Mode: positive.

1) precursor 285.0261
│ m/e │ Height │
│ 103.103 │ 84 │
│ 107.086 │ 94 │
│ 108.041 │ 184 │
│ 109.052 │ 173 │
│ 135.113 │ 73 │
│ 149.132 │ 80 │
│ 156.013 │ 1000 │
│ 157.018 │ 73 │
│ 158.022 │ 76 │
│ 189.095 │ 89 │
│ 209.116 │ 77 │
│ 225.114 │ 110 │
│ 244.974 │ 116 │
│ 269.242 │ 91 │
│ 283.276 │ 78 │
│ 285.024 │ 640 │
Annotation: Tentatively Sulfaclozine, Nc1ccc(S(=O)(=O)Nc2cncc(Cl)n2)cc1 (C10H9ClN4O2S, [M+H]+). Class: Benzene and substituted derivatives. A better scan would help confirm this. It comes off at 155 s.
Chance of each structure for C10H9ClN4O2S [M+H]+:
  Sulfaclozine, Nc1ccc(S(=O)(=O)Nc2cncc(Cl)n2)cc1: 0.56
  Sulfachloropyridazine, Nc1ccc(S(=O)(=O)Nc2ccc(Cl)nn2)cc1: 0.28
  not listed: 0.16

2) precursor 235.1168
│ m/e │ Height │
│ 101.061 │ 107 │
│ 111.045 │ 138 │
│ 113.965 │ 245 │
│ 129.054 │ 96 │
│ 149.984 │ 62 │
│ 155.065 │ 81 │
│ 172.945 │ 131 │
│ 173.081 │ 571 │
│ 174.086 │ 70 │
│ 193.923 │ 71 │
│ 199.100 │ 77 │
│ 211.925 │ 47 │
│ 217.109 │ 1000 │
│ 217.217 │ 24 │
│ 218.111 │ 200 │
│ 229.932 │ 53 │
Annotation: Likely formula C10H18O6 ([M+H]+, ion C10H19O6+). A better scan would help confirm this. It comes off at 132 s.
Chance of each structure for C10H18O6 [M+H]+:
  6-[2-(2-hydroxyethoxy)ethoxy]-6-oxohexanoic acid, O=C(O)CCCCC(=O)OCCOCCO: 0.47
  bis(2-hydroxyethyl) hexanedioate, O=C(CCCCC(=O)OCCO)OCCO: 0.16
  not listed: 0.37

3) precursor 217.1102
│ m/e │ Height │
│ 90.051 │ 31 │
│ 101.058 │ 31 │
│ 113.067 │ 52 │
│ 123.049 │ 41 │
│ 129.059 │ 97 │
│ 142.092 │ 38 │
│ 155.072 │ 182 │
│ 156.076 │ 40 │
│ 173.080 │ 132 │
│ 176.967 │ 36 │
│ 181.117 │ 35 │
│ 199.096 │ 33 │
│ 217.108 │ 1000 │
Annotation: Best ion formula, uncertain: C10H17O5+. A better scan would help confirm this. It comes off at 166 s.

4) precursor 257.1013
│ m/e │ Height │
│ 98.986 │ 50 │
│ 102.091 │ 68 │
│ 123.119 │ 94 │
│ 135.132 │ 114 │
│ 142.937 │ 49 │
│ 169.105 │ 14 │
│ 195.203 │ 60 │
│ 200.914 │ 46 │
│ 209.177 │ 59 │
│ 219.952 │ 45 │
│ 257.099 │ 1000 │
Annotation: Ion formula C10H18NaO6+; adduct and structure open. Another ion of the same compound would help confirm this. It comes off at 133 s.

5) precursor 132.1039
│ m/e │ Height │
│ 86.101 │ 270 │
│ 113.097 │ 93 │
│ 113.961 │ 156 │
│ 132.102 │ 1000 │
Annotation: Ion formula C6H14NO2+; adduct and structure open. A better scan would help confirm this. It comes off at 95 s.

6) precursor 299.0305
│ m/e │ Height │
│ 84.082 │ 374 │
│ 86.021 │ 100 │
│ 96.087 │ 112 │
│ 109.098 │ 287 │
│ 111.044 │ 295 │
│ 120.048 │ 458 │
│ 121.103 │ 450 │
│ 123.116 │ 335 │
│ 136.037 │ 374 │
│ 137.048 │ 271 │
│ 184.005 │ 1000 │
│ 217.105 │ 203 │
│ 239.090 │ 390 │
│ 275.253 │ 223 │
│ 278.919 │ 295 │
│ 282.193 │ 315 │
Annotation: Best ion formula, uncertain: C10H11N4O3S2+. A better scan would help confirm this. It comes off at 158 s.

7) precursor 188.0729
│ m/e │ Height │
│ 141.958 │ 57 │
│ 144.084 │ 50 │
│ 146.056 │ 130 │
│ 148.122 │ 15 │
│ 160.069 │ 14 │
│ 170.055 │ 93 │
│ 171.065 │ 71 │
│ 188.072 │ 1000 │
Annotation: Best ion formula, uncertain: C11H10NO2+. It comes off at 56 s.

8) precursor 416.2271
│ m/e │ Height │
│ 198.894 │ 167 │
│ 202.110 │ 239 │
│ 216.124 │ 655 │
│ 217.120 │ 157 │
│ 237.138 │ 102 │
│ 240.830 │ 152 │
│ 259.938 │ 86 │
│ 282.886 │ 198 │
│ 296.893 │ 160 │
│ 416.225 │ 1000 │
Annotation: Likely formula C20H33NO8 ([M+H]+, ion C20H34NO8+). A better scan would help confirm this. It comes off at 150 s.
Chance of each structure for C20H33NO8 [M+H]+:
  COC(=O)CCC(=O)OCCN1C(C)(C)CC(OC(=O)CCC(=O)O)CC1(C)C (in silico): 0.14
  not listed: 0.86

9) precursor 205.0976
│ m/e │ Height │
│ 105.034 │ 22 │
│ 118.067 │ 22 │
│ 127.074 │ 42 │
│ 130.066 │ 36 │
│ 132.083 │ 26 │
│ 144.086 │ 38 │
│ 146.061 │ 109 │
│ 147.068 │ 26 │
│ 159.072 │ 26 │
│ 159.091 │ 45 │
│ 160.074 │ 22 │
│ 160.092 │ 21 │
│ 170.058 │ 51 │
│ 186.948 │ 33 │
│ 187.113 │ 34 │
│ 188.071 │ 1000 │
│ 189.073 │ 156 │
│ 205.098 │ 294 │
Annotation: Neutral losses: NH3 to 188.071. Likely Tryptophan, NC(Cc1c[nH]c2ccccc12)C(=O)O (C11H12N2O2, [M+H]+). Class: Indoles and derivatives. It comes off at 53 s.
Chance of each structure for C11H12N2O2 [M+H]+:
  Tryptophan, NC(Cc1c[nH]c2ccccc12)C(=O)O: 0.82
  not listed: 0.18

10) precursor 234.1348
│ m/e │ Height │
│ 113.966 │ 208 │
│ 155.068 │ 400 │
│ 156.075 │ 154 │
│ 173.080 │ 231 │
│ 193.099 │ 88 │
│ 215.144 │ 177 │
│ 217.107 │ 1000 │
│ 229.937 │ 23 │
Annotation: Neutral losses: NH3 to 217.107. Tentatively Lactone G (AA-DEG), O=C1CCCCC(=O)OCCOCCO1 (C10H16O5, [M+NH4]+). A better scan would help confirm this. It comes off at 161 s.
Chance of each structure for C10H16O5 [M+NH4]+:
  Lactone G (AA-DEG), O=C1CCCCC(=O)OCCOCCO1: 0.60
  6-(2-ethenoxyethoxy)-6-oxohexanoic acid, C=COCCOC(=O)CCCCC(=O)O: 0.03
  not listed: 0.37

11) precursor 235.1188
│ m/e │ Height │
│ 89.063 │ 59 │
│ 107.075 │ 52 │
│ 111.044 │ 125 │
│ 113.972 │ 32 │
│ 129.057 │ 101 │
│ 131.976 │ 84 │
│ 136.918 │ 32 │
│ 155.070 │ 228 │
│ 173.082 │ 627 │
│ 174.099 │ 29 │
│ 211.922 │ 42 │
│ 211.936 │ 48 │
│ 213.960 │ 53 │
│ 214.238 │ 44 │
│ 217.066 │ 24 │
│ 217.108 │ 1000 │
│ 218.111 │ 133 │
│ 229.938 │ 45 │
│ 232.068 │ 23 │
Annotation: Neutral losses: H2O to 217.108. Likely formula C10H18O6 ([M+H]+, ion C10H19O6+). A better scan would help confirm this. It comes off at 133 s.
Chance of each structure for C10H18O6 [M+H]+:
  bis(2-hydroxyethyl) hexanedioate, O=C(CCCCC(=O)OCCO)OCCO: 0.23
  6-[2-(2-hydroxyethoxy)ethoxy]-6-oxohexanoic acid, O=C(O)CCCCC(=O)OCCOCCO: 0.12
  not listed: 0.65

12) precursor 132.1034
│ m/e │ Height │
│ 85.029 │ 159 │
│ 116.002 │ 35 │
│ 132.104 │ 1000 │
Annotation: Ion formula C6H14NO2+; adduct and structure open. A better scan would help confirm this. It comes off at 100 s.

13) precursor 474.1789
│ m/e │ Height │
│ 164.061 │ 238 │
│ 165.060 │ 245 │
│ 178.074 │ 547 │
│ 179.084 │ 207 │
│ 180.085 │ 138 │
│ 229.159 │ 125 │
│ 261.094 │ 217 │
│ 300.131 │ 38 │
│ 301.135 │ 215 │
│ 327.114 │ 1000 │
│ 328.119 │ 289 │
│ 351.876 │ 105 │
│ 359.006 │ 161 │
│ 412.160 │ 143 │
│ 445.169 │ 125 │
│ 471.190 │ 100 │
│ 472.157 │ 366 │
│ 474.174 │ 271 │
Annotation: [M+H]+ of C20H23N7O7; a weak lead is Folinic acid, Nc1nc(=O)c2c([nH]1)NCC(CNc1ccc(C(=O)NC(CCC(=O)O)C(=O)O)cc1)N2C=O or something close to it. A better scan would help confirm this. It comes off at 119 s.
Chance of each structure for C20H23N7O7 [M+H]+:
  Folinic acid, Nc1nc(=O)c2c([nH]1)NCC(CNc1ccc(C(=O)NC(CCC(=O)O)C(=O)O)cc1)N2C=O: 0.28
  10-Formyltetrahydrofolate, Nc1nc2c(c(=O)[nH]1)NC(CN(C=O)c1ccc(C(=O)NC(CCC(=O)O)C(=O)O)cc1)CN2: 0.17
  not listed: 0.55

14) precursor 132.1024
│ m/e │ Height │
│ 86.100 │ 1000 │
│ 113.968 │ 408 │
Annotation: Ion formula C6H14NO2+; adduct and structure open. A better scan would help confirm this. It comes off at 87 s.

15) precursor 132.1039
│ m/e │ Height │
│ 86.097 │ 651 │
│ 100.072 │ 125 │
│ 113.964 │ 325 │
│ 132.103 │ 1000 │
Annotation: Neutral losses: CH2O2 to 86.097. Likely formula C6H13NO2 ([M+H]+, ion C6H14NO2+). Class: Carboxylic acids and derivatives. It comes off at 70 s.
Chance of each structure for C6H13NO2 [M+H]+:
  Leucine, CC(C)CC(N)C(=O)O: 0.18
  Isoleucine, CCC(C)C(N)C(=O)O: 0.03
  not listed: 0.79

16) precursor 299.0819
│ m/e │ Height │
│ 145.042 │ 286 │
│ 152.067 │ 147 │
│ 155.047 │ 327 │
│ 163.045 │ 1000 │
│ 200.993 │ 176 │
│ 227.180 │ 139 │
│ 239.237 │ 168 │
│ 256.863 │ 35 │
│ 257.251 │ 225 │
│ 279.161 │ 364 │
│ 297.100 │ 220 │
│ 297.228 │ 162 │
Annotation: Likely 5'-Methylthioinosine, CSCC1OC(n2cnc3c(=O)[nH]cnc32)C(O)C1O (C11H14N4O4S, [M+H]+). A better scan would help confirm this. It comes off at 99 s.
Chance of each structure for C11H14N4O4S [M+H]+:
  5'-Methylthioinosine, CSCC1OC(n2cnc3c(=O)[nH]cnc32)C(O)C1O: 0.72
  not listed: 0.28

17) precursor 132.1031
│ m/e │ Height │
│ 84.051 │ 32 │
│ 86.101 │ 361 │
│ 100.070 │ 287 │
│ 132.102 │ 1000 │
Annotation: Ion formula C6H14NO2+; adduct and structure open. It comes off at 51 s.

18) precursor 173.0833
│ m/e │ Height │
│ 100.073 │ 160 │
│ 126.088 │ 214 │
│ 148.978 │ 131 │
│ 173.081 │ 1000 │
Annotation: Best ion formula, uncertain: C8H13O4+. Possibly formed in the source. It comes off at 133 s.

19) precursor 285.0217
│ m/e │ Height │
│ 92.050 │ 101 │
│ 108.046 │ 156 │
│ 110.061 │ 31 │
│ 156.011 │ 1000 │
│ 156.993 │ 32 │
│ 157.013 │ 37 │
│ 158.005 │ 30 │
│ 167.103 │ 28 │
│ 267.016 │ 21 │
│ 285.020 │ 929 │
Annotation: Fragments: 156.011 C6H6NO2S+, 108.046 C6H6NO+, 92.050 C6H6N+. Likely Sulfachloropyridazine, Nc1ccc(S(=O)(=O)Nc2ccc(Cl)nn2)cc1 (C10H9ClN4O2S, [M+H]+). Class: Benzene and substituted derivatives. It comes off at 156 s.
Chance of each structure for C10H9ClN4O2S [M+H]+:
  Sulfachloropyridazine, Nc1ccc(S(=O)(=O)Nc2ccc(Cl)nn2)cc1: 0.89
  Sulfaclozine, Nc1ccc(S(=O)(=O)Nc2cncc(Cl)n2)cc1: 0.04
  not listed: 0.07

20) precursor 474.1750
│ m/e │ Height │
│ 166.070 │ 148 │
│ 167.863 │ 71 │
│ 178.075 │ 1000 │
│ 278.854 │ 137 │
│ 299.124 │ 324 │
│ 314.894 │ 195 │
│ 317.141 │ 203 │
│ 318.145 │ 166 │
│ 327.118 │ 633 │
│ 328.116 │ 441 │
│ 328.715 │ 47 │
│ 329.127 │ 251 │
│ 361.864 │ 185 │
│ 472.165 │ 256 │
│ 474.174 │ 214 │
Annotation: Neutral losses: C6H10O4 to 328.116. [M+H]+ of C20H23N7O7; a weak lead is Folinic acid, Nc1nc(=O)c2c([nH]1)NCC(CNc1ccc(C(=O)NC(CCC(=O)O)C(=O)O)cc1)N2C=O or something close to it. It comes off at 120 s.
Chance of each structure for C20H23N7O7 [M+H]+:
  Folinic acid, Nc1nc(=O)c2c([nH]1)NCC(CNc1ccc(C(=O)NC(CCC(=O)O)C(=O)O)cc1)N2C=O: 0.39
  10-Formyltetrahydrofolate, Nc1nc2c(c(=O)[nH]1)NC(CN(C=O)c1ccc(C(=O)NC(CCC(=O)O)C(=O)O)cc1)CN2: 0.08
  N=c1nc(O)c2c([nH]1)N=CC(CNc1ccc(C(=O)NC(CCC(=O)O)C(=O)O)cc1)N2CO: 0.05
  not listed: 0.48

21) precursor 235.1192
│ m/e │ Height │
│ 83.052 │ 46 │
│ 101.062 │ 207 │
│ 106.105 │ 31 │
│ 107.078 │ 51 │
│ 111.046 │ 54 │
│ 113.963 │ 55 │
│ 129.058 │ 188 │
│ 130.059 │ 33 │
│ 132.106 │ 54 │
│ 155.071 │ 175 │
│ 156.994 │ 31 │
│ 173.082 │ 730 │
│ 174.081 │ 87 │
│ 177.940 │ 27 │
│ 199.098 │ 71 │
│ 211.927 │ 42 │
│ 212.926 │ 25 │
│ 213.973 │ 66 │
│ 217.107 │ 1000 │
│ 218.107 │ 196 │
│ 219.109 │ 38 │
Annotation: Neutral losses: H2O to 217.107. Likely formula C10H18O6 ([M+H]+, ion C10H19O6+). A better scan would help confirm this. It comes off at 134 s.
Chance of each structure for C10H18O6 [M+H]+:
  6-[2-(2-hydroxyethoxy)ethoxy]-6-oxohexanoic acid, O=C(O)CCCCC(=O)OCCOCCO: 0.47
  bis(2-hydroxyethyl) hexanedioate, O=C(CCCCC(=O)OCCO)OCCO: 0.16
  not listed: 0.37

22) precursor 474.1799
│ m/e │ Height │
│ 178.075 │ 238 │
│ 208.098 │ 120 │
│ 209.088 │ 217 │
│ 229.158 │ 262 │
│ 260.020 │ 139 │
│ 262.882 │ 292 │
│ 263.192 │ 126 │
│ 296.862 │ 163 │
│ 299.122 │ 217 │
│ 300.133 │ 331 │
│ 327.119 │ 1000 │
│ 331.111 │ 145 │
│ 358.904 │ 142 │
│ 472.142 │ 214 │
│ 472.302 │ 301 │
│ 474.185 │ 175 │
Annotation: Tentatively Folinic acid, Nc1nc(=O)c2c([nH]1)NCC(CNc1ccc(C(=O)NC(CCC(=O)O)C(=O)O)cc1)N2C=O (C20H23N7O7, [M+H]+). A better scan would help confirm this. It comes off at 117 s.
Chance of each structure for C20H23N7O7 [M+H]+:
  Folinic acid, Nc1nc(=O)c2c([nH]1)NCC(CNc1ccc(C(=O)NC(CCC(=O)O)C(=O)O)cc1)N2C=O: 0.56
  10-Formyltetrahydrofolate, Nc1nc2c(c(=O)[nH]1)NC(CN(C=O)c1ccc(C(=O)NC(CCC(=O)O)C(=O)O)cc1)CN2: 0.10
  CN1C(=O)c2nc(N)nc(=O)n2CC1CNc1ccc(C(=O)NC(CCC(=O)O)C(=O)O)cc1: 0.03
  not listed: 0.31

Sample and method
Organism: Homo sapiens
Mass spectrometer: maXis
Study design: Cultures of human cells and their media were analysed by LC-MS on a maXis instrument.
Preparation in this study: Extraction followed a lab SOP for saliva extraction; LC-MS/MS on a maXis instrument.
Material: cell culture
Method: maXis
Dataset: Human cell cultures
